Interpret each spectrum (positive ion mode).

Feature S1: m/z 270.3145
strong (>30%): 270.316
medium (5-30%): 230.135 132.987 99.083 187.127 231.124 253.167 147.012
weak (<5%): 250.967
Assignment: Ion formula probably C18H40N+. Retention time: 9.9 min.

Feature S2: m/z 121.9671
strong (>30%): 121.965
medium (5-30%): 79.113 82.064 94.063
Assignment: Reads as inorganic or metal-containing ion. This scan alone may not settle the call. Estimated probability 0.68. Retention time: 10.0 min.

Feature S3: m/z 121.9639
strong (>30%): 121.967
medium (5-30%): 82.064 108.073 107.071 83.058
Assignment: Reads as inorganic or metal-containing ion. This scan alone may not settle the call. Estimated probability 0.53. Retention time: 10.0 min.

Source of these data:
Source: Homo sapiens
Instrument: maXis
Study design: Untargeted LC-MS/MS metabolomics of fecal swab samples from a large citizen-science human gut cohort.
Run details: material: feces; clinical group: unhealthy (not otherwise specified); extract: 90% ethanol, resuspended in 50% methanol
Project: AmericanGut3K dataset
Repository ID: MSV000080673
